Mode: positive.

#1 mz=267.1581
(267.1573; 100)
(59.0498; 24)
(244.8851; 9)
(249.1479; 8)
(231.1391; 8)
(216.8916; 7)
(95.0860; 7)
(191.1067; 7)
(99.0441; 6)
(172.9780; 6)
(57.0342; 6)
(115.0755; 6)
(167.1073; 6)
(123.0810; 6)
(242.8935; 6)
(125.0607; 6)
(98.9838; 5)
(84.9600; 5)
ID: Likely formula C15H22O4 ([M+H]+, ion C15H23O4+). Retention time: 8.9 min.
Peak assignments: 57.0342: C3H5O+; 59.0498: C3H7O+; 95.0860: C7H11+ (C8H12O4 lost); 99.0441: C5H7O2+ (C10H16O2 lost); 115.0755: C6H11O2+ (C9H12O2 lost); 125.0607: C7H9O2+ (C8H14O2 lost); 167.1073: C10H15O2+ (C5H8O2 lost); 191.1067: C12H15O2+ (C3H8O2 lost); 231.1391: C15H19O2+ (2 H2O lost); 249.1479: C15H21O3+ (H2O lost); 267.1573: C15H23O4+ precursor

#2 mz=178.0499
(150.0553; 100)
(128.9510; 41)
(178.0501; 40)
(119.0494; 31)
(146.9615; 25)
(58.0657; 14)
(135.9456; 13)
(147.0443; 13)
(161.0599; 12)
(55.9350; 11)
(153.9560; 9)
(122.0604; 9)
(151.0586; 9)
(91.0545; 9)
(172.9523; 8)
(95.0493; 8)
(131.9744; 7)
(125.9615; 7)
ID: Tentative composition C9H8NO3+. Retention time: 9.0 min.
Peak assignments: 91.0545: C7H7+ (C2HNO3 lost); 95.0493: C6H7O+ (C3HNO2 lost); 119.0494: C8H7O+ (CHNO2 lost); 122.0604: C7H8NO+ (C2O2 lost); 150.0553: C8H8NO2+ (CO lost); 178.0501: C9H8NO3+ precursor

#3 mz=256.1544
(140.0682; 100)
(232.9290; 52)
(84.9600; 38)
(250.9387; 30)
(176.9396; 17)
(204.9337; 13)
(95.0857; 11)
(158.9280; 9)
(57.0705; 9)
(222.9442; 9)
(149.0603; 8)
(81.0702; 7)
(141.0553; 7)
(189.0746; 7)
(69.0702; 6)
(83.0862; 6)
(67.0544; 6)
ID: Tentative composition C13H22NO4+. This ion alone may not settle the call. Much of the strong signal is not assigned to this ion. Retention time: 8.9 min.

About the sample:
Organism: Homo sapiens
Mass spectrometer: Q Exactive
Study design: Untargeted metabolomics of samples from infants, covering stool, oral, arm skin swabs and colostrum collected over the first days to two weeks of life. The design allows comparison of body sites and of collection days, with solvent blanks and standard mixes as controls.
Material: arm skin swab
Extract: ethanol-water (9:1)
Time: day 7
Method: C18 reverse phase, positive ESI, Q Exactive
